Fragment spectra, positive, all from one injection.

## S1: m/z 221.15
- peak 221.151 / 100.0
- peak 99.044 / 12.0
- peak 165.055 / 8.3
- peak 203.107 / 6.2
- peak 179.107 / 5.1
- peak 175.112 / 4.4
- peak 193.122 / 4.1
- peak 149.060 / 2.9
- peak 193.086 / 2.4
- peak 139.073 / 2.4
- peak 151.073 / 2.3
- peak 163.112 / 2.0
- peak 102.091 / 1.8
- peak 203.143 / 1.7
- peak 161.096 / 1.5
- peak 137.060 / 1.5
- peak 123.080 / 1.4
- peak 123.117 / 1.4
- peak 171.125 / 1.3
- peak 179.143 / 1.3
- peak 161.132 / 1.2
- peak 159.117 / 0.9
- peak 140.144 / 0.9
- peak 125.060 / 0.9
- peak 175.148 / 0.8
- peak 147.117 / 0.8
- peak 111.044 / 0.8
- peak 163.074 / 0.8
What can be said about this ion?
Small ions: 123.117 C9H15+. Formula: undetermined. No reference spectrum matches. Eluted at 5.1 min.

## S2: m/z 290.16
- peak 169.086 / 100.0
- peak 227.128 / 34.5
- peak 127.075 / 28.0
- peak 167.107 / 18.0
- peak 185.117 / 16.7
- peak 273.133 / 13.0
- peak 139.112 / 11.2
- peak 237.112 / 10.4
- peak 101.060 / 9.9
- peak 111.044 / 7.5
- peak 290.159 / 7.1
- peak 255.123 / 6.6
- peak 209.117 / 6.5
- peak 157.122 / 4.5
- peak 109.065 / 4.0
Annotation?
Small ions: 139.112 C9H15O+, 127.075 C7H11O2+. Formula: undetermined. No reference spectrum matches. Eluted at 3.2 min.

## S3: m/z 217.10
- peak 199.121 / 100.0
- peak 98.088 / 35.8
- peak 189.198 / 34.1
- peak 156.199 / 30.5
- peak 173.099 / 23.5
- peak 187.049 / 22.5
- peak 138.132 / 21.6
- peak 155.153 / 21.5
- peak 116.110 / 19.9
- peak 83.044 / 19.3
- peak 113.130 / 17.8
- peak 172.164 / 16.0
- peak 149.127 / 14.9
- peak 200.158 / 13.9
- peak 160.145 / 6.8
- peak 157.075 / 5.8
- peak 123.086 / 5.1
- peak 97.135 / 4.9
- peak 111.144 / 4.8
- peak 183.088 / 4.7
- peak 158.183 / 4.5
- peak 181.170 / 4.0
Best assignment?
Formula: undetermined. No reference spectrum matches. Eluted at 4.3 min.

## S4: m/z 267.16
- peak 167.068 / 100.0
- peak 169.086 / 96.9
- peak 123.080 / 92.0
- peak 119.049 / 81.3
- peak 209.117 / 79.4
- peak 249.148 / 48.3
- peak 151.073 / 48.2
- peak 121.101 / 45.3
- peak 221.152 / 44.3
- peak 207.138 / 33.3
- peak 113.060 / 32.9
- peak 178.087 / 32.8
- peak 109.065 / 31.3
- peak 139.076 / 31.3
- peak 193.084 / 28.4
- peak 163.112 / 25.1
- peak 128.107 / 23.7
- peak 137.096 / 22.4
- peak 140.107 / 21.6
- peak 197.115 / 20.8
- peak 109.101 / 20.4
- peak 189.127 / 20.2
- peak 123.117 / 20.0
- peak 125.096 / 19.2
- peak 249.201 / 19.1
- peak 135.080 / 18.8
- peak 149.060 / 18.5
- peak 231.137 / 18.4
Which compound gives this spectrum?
Small ions: 163.112 C11H15O+, 139.076 C8H11O2+, 137.096 C9H13O+, 128.107 C7H14NO+, 123.080 C8H11O+, 121.101 C9H13+, 113.060 C6H9O2+, 109.065 C7H9O+. Formula: undetermined. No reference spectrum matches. Eluted at 5.2 min.

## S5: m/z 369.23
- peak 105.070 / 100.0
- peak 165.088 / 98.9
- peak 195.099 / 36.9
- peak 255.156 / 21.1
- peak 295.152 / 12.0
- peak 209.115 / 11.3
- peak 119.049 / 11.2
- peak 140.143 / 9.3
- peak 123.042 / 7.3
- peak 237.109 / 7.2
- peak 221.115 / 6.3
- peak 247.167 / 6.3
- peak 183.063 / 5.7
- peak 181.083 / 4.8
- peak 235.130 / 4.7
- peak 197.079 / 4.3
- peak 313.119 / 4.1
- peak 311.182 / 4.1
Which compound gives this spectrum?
Small ions: 140.143 C9H18N+, 105.070 C8H9+. Formula: undetermined. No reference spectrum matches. Eluted at 5.6 min.

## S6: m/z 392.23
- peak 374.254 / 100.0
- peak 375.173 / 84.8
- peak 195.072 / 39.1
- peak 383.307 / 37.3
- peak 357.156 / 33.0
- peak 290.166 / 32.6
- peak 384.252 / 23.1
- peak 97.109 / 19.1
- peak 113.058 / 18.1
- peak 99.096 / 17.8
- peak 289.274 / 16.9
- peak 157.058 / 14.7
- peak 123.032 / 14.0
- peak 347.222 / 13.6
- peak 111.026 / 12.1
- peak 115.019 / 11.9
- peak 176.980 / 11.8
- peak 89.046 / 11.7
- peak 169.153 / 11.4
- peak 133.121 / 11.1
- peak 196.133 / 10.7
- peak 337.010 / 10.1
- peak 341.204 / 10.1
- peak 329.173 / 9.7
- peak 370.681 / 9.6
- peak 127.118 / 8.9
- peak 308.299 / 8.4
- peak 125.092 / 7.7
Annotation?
Formula: undetermined. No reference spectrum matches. Eluted at 3.1 min.

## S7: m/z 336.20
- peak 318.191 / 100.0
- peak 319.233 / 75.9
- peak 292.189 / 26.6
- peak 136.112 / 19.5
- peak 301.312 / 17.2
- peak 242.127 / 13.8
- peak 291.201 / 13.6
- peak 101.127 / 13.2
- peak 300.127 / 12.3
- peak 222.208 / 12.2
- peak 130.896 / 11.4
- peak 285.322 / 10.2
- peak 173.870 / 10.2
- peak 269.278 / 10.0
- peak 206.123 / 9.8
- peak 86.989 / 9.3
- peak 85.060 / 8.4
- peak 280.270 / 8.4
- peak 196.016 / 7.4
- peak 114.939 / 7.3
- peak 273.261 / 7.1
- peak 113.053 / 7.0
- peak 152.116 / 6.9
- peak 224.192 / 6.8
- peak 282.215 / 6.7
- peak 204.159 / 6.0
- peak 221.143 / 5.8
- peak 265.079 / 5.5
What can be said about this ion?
Small ions: 136.112 C9H14N+. Formula: undetermined. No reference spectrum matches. Eluted at 2.7 min.

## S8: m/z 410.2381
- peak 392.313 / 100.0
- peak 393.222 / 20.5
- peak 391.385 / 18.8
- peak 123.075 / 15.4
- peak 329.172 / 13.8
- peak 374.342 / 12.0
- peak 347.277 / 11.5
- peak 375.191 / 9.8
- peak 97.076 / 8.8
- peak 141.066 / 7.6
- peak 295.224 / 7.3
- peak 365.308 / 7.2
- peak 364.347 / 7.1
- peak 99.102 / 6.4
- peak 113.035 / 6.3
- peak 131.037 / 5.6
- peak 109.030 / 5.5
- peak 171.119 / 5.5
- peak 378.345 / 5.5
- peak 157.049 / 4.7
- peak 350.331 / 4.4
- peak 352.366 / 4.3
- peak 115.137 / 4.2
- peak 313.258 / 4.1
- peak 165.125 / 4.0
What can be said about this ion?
Small ions: 141.066 C6H9N2O2+, 113.035 C4H5N2O2+, 97.076 C5H9N2+. Formula: undetermined. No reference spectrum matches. Eluted at 3.2 min.

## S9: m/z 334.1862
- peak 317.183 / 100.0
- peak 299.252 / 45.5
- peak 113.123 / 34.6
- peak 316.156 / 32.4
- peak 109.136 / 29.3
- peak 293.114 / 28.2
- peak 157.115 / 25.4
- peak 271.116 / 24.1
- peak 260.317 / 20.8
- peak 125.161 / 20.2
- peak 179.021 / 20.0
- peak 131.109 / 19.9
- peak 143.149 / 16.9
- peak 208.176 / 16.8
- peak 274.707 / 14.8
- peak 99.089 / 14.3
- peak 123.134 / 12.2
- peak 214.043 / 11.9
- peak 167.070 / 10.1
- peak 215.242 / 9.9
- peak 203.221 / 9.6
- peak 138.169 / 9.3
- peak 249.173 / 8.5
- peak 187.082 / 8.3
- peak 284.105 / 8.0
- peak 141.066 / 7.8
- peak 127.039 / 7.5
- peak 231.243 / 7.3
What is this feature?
Small ions: 141.066 C6H9N2O2+, 127.039 C6H7O3+. Formula: undetermined. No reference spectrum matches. Eluted at 1.3 min.

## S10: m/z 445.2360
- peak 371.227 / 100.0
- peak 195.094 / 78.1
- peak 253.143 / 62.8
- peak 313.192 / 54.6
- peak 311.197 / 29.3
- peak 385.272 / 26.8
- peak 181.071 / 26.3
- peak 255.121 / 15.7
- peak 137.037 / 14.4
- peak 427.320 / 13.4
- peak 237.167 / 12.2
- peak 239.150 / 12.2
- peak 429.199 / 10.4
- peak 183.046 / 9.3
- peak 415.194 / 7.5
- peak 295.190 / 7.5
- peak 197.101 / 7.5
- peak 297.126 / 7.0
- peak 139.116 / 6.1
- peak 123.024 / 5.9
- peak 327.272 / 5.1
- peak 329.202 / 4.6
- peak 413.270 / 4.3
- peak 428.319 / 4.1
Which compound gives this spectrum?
Formula: undetermined. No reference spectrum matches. Eluted at 5.1 min.

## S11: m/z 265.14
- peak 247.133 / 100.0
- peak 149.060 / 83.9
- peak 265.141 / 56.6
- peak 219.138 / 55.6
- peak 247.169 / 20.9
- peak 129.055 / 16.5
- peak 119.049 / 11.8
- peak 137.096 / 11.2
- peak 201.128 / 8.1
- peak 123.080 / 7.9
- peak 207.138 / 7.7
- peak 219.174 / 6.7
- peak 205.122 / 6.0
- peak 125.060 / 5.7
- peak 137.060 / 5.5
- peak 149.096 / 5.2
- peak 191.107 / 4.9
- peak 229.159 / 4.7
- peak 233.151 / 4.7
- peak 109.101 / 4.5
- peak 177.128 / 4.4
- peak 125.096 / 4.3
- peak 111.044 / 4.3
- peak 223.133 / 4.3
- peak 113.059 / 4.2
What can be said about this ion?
Small ions: 137.096 C9H13O+, 129.055 C6H9O3+, 125.060 C7H9O2+, 123.080 C8H11O+. Formula: undetermined. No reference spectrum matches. Eluted at 5.1 min.

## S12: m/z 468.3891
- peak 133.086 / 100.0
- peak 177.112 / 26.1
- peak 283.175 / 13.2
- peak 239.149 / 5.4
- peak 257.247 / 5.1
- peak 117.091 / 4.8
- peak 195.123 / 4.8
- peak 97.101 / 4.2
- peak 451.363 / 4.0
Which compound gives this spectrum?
Small ions: 133.086 C6H13O3+. Possible markers: 133.086 (polyethylene glycol unit). Formula: undetermined. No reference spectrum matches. Eluted at 3.0 min.

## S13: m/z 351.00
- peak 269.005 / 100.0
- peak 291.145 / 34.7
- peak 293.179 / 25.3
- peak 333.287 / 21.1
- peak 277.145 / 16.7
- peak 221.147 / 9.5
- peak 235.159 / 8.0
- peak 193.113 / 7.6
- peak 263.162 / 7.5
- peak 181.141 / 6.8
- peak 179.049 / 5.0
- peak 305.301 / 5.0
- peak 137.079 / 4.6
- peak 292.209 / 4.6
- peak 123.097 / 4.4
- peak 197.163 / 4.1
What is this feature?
Likely salt cluster ion: C8H12O8Na5+. A better scan would help confirm this. Eluted at 3.9 min.

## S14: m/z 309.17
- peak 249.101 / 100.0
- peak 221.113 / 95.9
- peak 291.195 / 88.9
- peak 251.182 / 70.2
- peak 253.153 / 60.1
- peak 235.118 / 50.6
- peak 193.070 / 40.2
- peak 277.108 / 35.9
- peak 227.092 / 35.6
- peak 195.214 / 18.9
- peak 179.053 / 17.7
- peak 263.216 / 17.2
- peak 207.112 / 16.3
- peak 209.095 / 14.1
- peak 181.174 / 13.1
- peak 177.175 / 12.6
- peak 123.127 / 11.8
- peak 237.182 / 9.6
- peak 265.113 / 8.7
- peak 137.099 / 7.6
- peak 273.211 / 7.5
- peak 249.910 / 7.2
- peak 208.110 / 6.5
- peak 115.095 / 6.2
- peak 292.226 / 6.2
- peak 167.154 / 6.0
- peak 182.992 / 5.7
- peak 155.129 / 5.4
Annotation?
Small ions: 167.154 C10H19N2+, 155.129 C7H15N4+. Formula: undetermined. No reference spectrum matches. Eluted at 3.9 min.

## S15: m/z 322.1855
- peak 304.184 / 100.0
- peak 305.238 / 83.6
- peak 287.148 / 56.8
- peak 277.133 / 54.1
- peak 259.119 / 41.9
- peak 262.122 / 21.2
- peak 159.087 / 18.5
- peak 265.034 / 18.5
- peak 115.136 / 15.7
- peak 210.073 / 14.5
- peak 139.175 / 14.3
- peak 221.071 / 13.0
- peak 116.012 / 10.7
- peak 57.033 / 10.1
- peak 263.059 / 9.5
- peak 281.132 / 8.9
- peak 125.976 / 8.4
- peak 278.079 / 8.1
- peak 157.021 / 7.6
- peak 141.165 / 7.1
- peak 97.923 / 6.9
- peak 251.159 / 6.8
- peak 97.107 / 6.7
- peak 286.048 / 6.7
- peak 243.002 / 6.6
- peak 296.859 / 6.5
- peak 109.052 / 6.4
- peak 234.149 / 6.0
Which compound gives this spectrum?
Small ions: 57.033 C3H5O+. Formula: undetermined. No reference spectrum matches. Eluted at 1.6 min.

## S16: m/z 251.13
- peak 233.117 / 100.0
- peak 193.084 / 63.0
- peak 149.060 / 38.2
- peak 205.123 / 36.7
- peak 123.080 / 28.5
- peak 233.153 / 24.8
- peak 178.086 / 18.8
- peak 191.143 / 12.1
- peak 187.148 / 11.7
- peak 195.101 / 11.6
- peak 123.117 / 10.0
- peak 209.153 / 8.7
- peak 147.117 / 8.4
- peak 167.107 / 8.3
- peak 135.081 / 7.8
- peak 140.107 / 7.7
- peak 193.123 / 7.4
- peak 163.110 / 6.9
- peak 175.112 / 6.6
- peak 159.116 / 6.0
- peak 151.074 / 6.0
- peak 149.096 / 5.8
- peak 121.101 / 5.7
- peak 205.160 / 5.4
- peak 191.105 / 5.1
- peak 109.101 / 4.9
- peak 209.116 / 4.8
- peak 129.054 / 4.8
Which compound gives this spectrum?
Small ions: 159.116 C12H15+, 147.117 C11H15+, 123.117 C9H15+, 121.101 C9H13+. Formula: undetermined. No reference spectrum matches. Eluted at 4.1 min.

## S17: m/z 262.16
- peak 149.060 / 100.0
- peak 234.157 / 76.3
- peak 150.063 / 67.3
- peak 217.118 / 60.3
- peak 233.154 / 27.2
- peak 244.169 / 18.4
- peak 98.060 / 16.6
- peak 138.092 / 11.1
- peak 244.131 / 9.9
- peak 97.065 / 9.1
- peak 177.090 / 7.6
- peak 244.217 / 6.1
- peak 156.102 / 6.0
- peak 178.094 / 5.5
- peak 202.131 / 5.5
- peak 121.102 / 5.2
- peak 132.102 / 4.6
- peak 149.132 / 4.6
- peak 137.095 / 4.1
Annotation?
Small ions: 156.102 C8H14NO2+, 97.065 C6H9O+. Formula: undetermined. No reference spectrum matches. Eluted at 3.3 min.

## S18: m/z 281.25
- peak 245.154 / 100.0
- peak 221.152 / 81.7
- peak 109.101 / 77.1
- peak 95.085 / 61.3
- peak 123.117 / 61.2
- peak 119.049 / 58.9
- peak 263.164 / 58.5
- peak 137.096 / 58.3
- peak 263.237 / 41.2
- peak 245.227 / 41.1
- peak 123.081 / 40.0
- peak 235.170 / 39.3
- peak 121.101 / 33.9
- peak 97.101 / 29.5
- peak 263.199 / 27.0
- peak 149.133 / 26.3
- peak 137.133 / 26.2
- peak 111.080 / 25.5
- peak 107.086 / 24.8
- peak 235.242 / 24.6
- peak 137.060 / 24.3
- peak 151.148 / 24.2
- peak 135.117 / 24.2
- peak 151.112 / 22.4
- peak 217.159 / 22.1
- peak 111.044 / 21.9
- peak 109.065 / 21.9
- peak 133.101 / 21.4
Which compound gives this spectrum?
Formula: undetermined. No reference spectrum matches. Eluted at 3.3 min.

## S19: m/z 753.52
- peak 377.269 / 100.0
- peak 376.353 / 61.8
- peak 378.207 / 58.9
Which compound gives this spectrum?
Formula: undetermined. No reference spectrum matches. Eluted at 3.7 min.

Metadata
Source: Homo sapiens
MS platform: LTQ Orbitrap Velos
Preparation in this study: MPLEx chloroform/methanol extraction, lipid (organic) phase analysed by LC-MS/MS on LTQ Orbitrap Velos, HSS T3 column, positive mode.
Extract: MPLEx chloroform phase (lipids)
Material: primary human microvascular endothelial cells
Time: 48 h
Method: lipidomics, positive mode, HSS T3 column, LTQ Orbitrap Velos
Treatment: icMERS-CoV infection
Dataset: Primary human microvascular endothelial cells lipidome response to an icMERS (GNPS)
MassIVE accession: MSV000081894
